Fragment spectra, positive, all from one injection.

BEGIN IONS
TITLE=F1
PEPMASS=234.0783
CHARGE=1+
112.0736 20 C4H11NNaO+
144.9928 73 C3H6NaO3S+ (C4H11NO lost)
234.0771 100 precursor
END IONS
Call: Ion C7H17NNaO4S+, likely [M+Na]+ of C7H17NO4S; structure open. Class: Organic sulfonic acids and derivatives. Confidence 0.87. Observed at 22.6 min.
Possible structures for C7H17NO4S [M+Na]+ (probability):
  C[N+](C)(CCO)CCCS(=O)(=O)[O-] (51%)
  other (49%)

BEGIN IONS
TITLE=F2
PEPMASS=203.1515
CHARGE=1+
46.0646 17 C2H8N+
55.0532 1
70.0651 12 C4H8N+
71.0604 3 C3H7N2+
72.0800 1 C4H10N+
88.0867 15 C3H10N3+
115.0865 2 C5H11N2O+ (C3H8N2O lost)
116.0699 15 C5H10NO2+ (C3H9N3 lost)
120.9510 1
129.1377 1
133.0974 3 C5H13N2O2+ (C3H6N2 lost)
138.0525 1
146.1152 1
158.0934 6
158.1281 13 C7H16N3O+ (CH3NO lost)
159.1576 1
161.9802 1
172.1061 4
203.1502 100 precursor
END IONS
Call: Tentatively Symmetric dimethylarginine, CN=C(NC)NCCCC(N)C(=O)O (C8H18N4O2, [M+H]+). Class: Carboxylic acids and derivatives. Confidence 0.52. Observed at 23.5 min.
Possible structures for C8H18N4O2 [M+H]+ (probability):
  Symmetric dimethylarginine, CN=C(NC)NCCCC(N)C(=O)O (52%)
  N,N-dimethylarginine, [H]N=C(NCCCC(N)C(=O)O)N(C)C (12%)
  other (36%)

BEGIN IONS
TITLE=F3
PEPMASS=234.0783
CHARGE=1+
112.0739 16 C4H11NNaO+
144.9932 65 C3H6NaO3S+ (C4H11NO lost)
234.0769 100 precursor
END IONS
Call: Ion C7H17NNaO4S+, likely [M+Na]+ of C7H17NO4S; structure open. Class: Organic sulfonic acids and derivatives. Confidence 0.87. Observed at 23.6 min.
Possible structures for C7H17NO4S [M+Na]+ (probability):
  C[N+](C)(CCO)CCCS(=O)(=O)[O-] (50%)
  other (50%)

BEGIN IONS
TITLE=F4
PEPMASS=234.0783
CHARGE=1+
72.0790 2
112.0731 21 C4H11NNaO+
144.9929 61 C3H6NaO3S+ (C4H11NO lost)
145.9957 2
190.0348 1
234.0772 100 precursor
END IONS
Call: Ion C7H17NNaO4S+, likely [M+Na]+ of C7H17NO4S; structure open. Class: Organic sulfonic acids and derivatives. Confidence 0.86. Observed at 24.4 min.
Possible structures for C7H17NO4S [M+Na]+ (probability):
  C[N+](C)(CCO)CCCS(=O)(=O)[O-] (50%)
  other (50%)

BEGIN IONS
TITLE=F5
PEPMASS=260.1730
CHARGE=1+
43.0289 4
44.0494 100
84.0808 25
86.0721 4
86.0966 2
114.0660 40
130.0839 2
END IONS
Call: Small ions: 114.0660 C4H8N3O+, 84.0808 C5H10N+, 44.0494 C2H6N+. Often a marker: 84.0808 (lysine or pipecolate immonium); isomers are possible. Tentative formulas, best first: C10H22N5O3+, score 0.25. Observed at 24.5 min.

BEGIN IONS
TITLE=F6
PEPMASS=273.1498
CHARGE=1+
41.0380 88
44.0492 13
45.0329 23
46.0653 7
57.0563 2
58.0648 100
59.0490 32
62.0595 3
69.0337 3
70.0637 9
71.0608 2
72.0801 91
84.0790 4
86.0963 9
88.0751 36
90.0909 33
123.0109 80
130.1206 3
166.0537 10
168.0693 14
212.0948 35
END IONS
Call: Small ions: 59.0490 C3H7O+, 58.0648 C3H8N+, 46.0653 C2H8N+, 44.0492 C2H6N+, 41.0380 C3H5+. Observed at 25.1 min.

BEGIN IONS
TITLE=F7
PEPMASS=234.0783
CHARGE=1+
112.0731 19 C4H11NNaO+
144.9930 74 C3H6NaO3S+ (C4H11NO lost)
234.0770 100 precursor
END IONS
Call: Ion C7H17NNaO4S+, likely [M+Na]+ of C7H17NO4S; structure open. Class: Organic sulfonic acids and derivatives. Confidence 0.88. Observed at 28.4 min.
Possible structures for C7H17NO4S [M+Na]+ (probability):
  C[N+](C)(CCO)CCCS(=O)(=O)[O-] (33%)
  other (67%)

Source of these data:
Organism: Mus musculus
MS platform: Agilent 6545 series quadrupole
Mouse group: B
Time: day 6
Material: feces
Strain: C57BL/6
Project: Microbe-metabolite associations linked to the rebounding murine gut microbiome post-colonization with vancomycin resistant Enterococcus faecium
